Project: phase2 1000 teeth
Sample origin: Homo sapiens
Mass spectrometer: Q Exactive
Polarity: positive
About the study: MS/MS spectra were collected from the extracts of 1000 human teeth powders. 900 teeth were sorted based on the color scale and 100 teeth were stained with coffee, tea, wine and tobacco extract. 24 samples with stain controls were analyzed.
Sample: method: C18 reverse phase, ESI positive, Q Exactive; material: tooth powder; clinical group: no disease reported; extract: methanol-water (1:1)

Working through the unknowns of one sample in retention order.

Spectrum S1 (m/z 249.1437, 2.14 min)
VERY STRONG (60-100%): [88.0392 [C3H6NO2+]]
STRONG (25-60%): [127.0750 [C7H11O2+]]
MEDIUM (5-25%): [99.0802 [C6H11O+],106.0496 [C3H8NO3+]]
Call: Best ion formula, uncertain: C10H21N2O5+. Likely class: Carboxylic acids and derivatives.

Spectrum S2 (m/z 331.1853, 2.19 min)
VERY STRONG (60-100%): [182.1171 [C10H16NO2+]]
STRONG (25-60%): [226.1433 [C12H20NO3+]]
MEDIUM (5-25%): [138.1273 [C9H16N+],181.1331 [C10H17N2O+],214.1432 [C11H20NO3+],243.1696 [C12H23N2O3+]]
WEAK (0-5%): [88.0392 [C3H6NO2+],155.1538 [C9H19N2+],225.1593 [C12H21N2O2+]]
Call: Best ion formula, uncertain: C15H27N2O6+.
Candidates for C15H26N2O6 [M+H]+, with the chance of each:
CC12CN3CC(C)(CN(C1)C3C(O)C(O)C(O)C(O)CO)C2=O, p=0.14
none of these, p=0.86

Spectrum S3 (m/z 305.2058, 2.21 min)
VERY STRONG (60-100%): [198.1119]
STRONG (25-60%): [155.1062 [C9H15O2+],260.1483 [C12H22NO5+]]
MEDIUM (5-25%): [88.0391 [C3H6NO2+],98.0962 [C6H12N+],106.0496 [C3H8NO3+],109.1008 [C8H13+],137.0958 [C9H13O+],152.1065 [C9H14NO+],154.1222 [C9H16NO+],156.1380 [C9H18NO+],180.1013,182.1168,199.1434 [C10H19N2O2+],200.1277 [C10H18NO3+],242.1383 [C12H20NO4+]]
WEAK (0-5%): [95.0853 [C7H11+],138.1273 [C9H16N+]]
Call: Best ion formula, uncertain: C14H29N2O5+.
Candidates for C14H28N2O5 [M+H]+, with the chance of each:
N-ethyl-N,N',N'-tris(2-hydroxyethyl)hexanediamide, CCN(CCO)C(=O)CCCCC(=O)N(CCO)CCO (in silico), p=0.15
none of these, p=0.85

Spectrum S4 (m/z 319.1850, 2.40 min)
VERY STRONG (60-100%): [185.1642 [C10H21N2O+]]
STRONG (25-60%): [168.1377 [C10H18NO+],257.1488 [C12H21N2O4+]]
MEDIUM (5-25%): [83.0854 [C6H11+],88.0391 [C3H6NO2+],90.0183 [C2H4NO3+],97.0645 [C6H9O+],98.0961 [C6H12N+],109.1008 [C8H13+],112.0753 [C6H10NO+],115.0750 [C6H11O2+],125.1321 [C9H17+],136.0752 [C8H10NO+],154.1221 [C9H16NO+],169.1214 [C10H17O2+],177.1016,213.1590 [C11H21N2O2+],213.1950 [C12H25N2O+],231.1696 [C11H23N2O3+],257.1847 [C13H25N2O3+],273.1490,275.1589 [C12H23N2O5+]]
Call: Best ion formula, uncertain: C14H27N2O6+.

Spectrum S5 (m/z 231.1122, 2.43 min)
VERY STRONG (60-100%): [147.0911 [C9H11N2+ (piece *N(CCC#N)c1ccccc1)],173.0703 [C10H9N2O+ (piece *C(=O)N(CCC#N)c1ccccc1)]]
STRONG (25-60%): [106.0647 [C7H8N+],122.0595 [C7H8NO+]]
MEDIUM (5-25%): [85.0282 [C4H5O2+ (piece *C(=O)CC(C)=O)],110.0596 [C6H8NO+],199.1433,231.1119 [precursor]]
WEAK (0-5%): [94.0648 [C6H8N+],138.1272,145.0755 [C9H9N2+ (piece *N(CCC#N)c1ccccc1)],154.1221,182.1168,200.1273]
Call: [M+H]+ of C13H14N2O2, probably N-(2-cyanoethyl)-3-oxo-N-phenylbutanamide, CC(=O)CC(=O)N(CCC#N)c1ccccc1.
Candidates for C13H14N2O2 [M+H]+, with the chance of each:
N-(2-cyanoethyl)-3-oxo-N-phenylbutanamide, CC(=O)CC(=O)N(CCC#N)c1ccccc1, p=0.72
none of these, p=0.28

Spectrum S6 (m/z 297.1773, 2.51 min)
VERY STRONG (60-100%): [297.1770 [precursor]]
MEDIUM (5-25%): [88.0391 [C3H6NO2+],120.0803 [C8H10N+],210.1118 [C11H16NO3+]]
Call: C13H26N2NaO4+; most likely C13H26N2O4 as [M+Na]+. No structure assigned.

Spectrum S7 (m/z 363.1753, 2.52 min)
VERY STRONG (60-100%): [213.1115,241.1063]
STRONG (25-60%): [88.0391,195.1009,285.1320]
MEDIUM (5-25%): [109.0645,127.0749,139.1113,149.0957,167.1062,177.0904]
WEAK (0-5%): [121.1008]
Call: Tentative formulas, best first: C15H27N2O8+ (score 0.85, explains 100%). The first would be C15H26N2O8 as [M+H]+. Under C15H27N2O8+: fragments: 285.1320 C14H21O6+, 241.1063 C12H17O5+, 213.1115 C11H17O4+, 195.1009 C11H15O3+, 177.0904 C11H13O2+, 167.1062 C10H15O2+, 149.0957 C10H13O+, 139.1113 C9H15O+, 127.0749 C7H11O2+, 121.1008 C9H13+, 109.0645 C7H9O+, 88.0391 C3H6NO2+.

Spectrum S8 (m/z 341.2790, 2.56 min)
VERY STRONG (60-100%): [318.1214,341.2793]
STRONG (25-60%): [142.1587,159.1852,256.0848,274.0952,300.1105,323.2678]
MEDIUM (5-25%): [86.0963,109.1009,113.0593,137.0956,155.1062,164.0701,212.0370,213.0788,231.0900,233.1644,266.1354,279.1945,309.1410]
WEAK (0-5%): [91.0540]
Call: Mass differences fit H2O to 323.2678. Low-mass fragments fit 159.1852 C9H23N2+, 155.1062 C9H15O2+, 142.1587 C9H20N+, 137.0956 C9H13O+, 113.0593 C6H9O2+, 109.1009 C8H13+, 91.0540 C7H7+, 86.0963 C5H12N+.

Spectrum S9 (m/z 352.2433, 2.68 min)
VERY STRONG (60-100%): [273.1796 [C13H25N2O4+],306.1106]
STRONG (25-60%): [168.1376 [C10H18NO+],334.1058]
MEDIUM (5-25%): [98.0960 [C6H12N+],112.0752 [C6H10NO+],185.1640 [C10H21N2O+],211.1432,229.1546,229.1900 [C12H25N2O2+],255.1692 [C13H23N2O3+],276.1001]
WEAK (0-5%): [126.0908 [C7H12NO+],305.1075,335.2166 [C15H31N2O6+]]
Call: Best ion formula, uncertain: C15H34N3O6+. This ion alone may not settle the call.

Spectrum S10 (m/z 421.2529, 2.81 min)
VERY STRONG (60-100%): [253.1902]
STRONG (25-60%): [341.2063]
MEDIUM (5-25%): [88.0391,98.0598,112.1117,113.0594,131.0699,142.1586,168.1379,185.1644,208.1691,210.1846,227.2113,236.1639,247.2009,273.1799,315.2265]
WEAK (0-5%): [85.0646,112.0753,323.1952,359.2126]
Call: Tentative formulas, best first: C19H37N2O8+ (score 0.65, explains 92%). Under C19H37N2O8+: fragment formulas: 341.2063 C17H29N2O5+, 323.1952 C17H27N2O4+, 315.2265 C16H31N2O4+, 273.1799 C13H25N2O4+, 253.1902 C14H25N2O2+, 247.2009 C12H27N2O3+, 227.2113 C13H27N2O+, 210.1846 C13H24NO+, 208.1691 C13H22NO+, 185.1644 C10H21N2O+, 168.1379 C10H18NO+, 142.1586 C9H20N+, 131.0699 C6H11O3+, 113.0594 C6H9O2+, 112.1117 C7H14N+, 112.0753 C6H10NO+, 98.0598 C5H8NO+, 88.0391 C3H6NO2+, 85.0646 C5H9O+.

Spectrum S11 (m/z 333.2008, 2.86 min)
VERY STRONG (60-100%): [97.1009 [C7H13+],138.1273 [C9H16N+],182.1170 [C10H16NO2+],200.1274 [C10H18NO3+],271.1641 [C13H23N2O4+]]
STRONG (25-60%): [111.1165 [C8H15+],121.1008 [C9H13+],123.1164 [C9H15+],139.1113 [C9H15O+],156.1379 [C9H18NO+],244.1535 [C12H22NO4+]]
MEDIUM (5-25%): [88.0391 [C3H6NO2+],88.0755 [C4H10NO+],90.0547 [C3H8NO2+],109.1008 [C8H13+],113.0957 [C7H13O+],154.1223 [C9H16NO+],166.1222 [C10H16NO+],209.1279,226.1432 [C12H20NO3+],228.1588 [C12H22NO3+],287.0974]
Call: Best ion formula, uncertain: C15H29N2O6+.

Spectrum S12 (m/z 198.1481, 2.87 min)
VERY STRONG (60-100%): [198.1483 [precursor]]
STRONG (25-60%): [83.0854 [C6H11+],137.1321 [C10H17+],154.1586 [C10H20N+],155.1426 [C10H19O+],181.0643]
MEDIUM (5-25%): [81.0698 [C6H9+],95.0853 [C7H11+],98.0962 [C6H12N+],109.1009 [C8H13+],142.0859 [C7H12NO2+],152.1430 [C10H18N+],156.1380 [C9H18NO+],180.1378 [C11H18NO+]]
WEAK (0-5%): [85.0647 [C5H9O+],88.0393 [C3H6NO2+],97.1009 [C7H13+],100.0390 [C4H6NO2+],112.1118 [C7H14N+],124.0756 [C7H10NO+],128.0702 [C6H10NO2+],153.0695]
Call: Ion formula C11H20NO2+; adduct and structure open.

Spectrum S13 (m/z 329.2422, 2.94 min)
VERY STRONG (60-100%): [127.0749 [C7H11O2+]]
STRONG (25-60%): [185.1642 [C10H21N2O+],329.2423 [precursor]]
MEDIUM (5-25%): [212.1638 [C12H22NO2+],229.1903 [C12H25N2O2+]]
WEAK (0-5%): [267.1693 [C14H23N2O3+]]
Call: Best ion formula, uncertain: C17H33N2O4+.

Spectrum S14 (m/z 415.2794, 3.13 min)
VERY STRONG (60-100%): [415.2793 [precursor]]
STRONG (25-60%): [113.0594 [C6H9O2+],127.0750 [C7H11O2+],185.1643 [C10H21N2O+],212.1640 [C12H22NO2+],247.2009 [C12H27N2O3+]]
MEDIUM (5-25%): [83.0491 [C5H7O+],88.0391 [C3H6NO2+],95.0853 [C7H11+],123.0801 [C8H11O+],142.1586 [C9H20N+],143.0699 [C7H11O3+],154.1223 [C9H16NO+],168.1378 [C10H18NO+],169.0855 [C9H13O3+],197.1642 [C11H21N2O+],199.0960 [C10H15O4+],213.1116 [C11H17O4+],229.1906 [C12H25N2O2+],271.2009 [C14H27N2O3+],335.2321 [C19H31N2O3+],353.2432 [C19H33N2O4+]]
Call: C21H39N2O6+; most likely C21H38N2O6 as [M+H]+. No structure assigned.

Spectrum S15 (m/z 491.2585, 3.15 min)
VERY STRONG (60-100%): [201.0751 [C9H13O5+]]
STRONG (25-60%): [255.1695 [C13H23N2O3+]]
MEDIUM (5-25%): [88.0391 [C3H6NO2+],113.0594 [C6H9O2+],157.0856 [C8H13O3+],168.1379 [C10H18NO+],273.1800 [C13H25N2O4+],317.2061 [C15H29N2O5+]]
WEAK (0-5%): [139.0749 [C8H11O2+],173.0804 [C8H13O4+]]
Call: Best ion formula, uncertain: C22H39N2O10+.

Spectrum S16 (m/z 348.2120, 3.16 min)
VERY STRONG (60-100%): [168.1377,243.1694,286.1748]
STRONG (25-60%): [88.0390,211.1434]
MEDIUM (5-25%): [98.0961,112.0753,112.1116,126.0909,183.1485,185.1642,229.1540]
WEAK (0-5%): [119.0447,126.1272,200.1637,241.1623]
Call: Low-mass fragments fit 168.1377 C10H18NO+, 126.0909 C7H12NO+, 112.1116 C7H14N+, 112.0753 C6H10NO+, 98.0961 C6H12N+, 88.0390 C3H6NO2+. Tentative formulas, best first: C15H30N3O6+ (score 0.25, explains 97%).

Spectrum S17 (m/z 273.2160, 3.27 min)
VERY STRONG (60-100%): [168.1377 [C10H18NO+]]
MEDIUM (5-25%): [112.0752 [C6H10NO+],112.1116 [C7H14N+],140.1428 [C9H18N+],183.1485 [C10H19N2O+],185.1640 [C10H21N2O+],211.1433 [C11H19N2O2+],227.1746 [C12H23N2O2+],229.1902 [C12H25N2O2+],255.1692]
WEAK (0-5%): [123.1163 [C9H15+],151.1112]
Call: Best ion formula, uncertain: C14H29N2O3+.

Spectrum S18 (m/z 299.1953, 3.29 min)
VERY STRONG (60-100%): [253.1537 [C13H21N2O3+]]
STRONG (25-60%): [86.0234 [C3H4NO2+]]
MEDIUM (5-25%): [83.0854 [C6H11+],125.1320 [C9H17+],154.0857 [C8H12NO2+],168.1378 [C10H18NO+],210.1482 [C12H20NO2+],227.1747 [C12H23N2O2+],271.1641 [C13H23N2O4+]]
WEAK (0-5%): [127.0749 [C7H11O2+]]
Call: C15H27N2O4+; most likely C15H26N2O4 as [M+H]+. No structure assigned.

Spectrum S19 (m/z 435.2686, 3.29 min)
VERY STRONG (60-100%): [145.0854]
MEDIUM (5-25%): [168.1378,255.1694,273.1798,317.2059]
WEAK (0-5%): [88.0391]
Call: Tentative formulas, best first: C20H39N2O8+ (score 0.83, explains 97%). Under C20H39N2O8+: fragments: 317.2059 C15H29N2O5+, 273.1798 C13H25N2O4+, 255.1694 C13H23N2O3+, 168.1378 C10H18NO+, 145.0854 C7H13O3+, 88.0391 C3H6NO2+.

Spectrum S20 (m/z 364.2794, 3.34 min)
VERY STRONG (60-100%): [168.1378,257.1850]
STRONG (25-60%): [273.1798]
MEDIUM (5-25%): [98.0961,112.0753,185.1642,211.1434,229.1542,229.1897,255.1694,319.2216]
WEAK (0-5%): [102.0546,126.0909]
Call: Mass differences fit C2H7N to 319.2216. Low-mass fragments fit 112.0753 C6H10NO+, 98.0961 C6H12N+.

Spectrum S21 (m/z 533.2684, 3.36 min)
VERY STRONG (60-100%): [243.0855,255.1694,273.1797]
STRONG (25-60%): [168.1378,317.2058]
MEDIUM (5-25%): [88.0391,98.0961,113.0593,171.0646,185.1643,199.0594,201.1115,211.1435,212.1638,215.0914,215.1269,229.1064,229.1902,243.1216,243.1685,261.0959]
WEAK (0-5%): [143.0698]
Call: Low-mass fragments fit 171.0646 C8H11O4+, 168.1378 C10H18NO+, 113.0593 C6H9O2+, 98.0961 C6H12N+, 88.0391 C3H6NO2+.

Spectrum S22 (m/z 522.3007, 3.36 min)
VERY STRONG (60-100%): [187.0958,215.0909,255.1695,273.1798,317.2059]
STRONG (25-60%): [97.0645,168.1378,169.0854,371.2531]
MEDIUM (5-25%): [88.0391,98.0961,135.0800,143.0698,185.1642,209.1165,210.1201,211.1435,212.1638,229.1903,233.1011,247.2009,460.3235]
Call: Low-mass fragments fit 168.1378 C10H18NO+, 143.0698 C7H11O3+, 135.0800 C9H11O+, 98.0961 C6H12N+, 97.0645 C6H9O+, 88.0391 C3H6NO2+. Tentative formulas, best first: C23H44N3O10+ (score 0.38, explains 97%); C24H48N3O5S2+ (score 0.22, explains 97%).
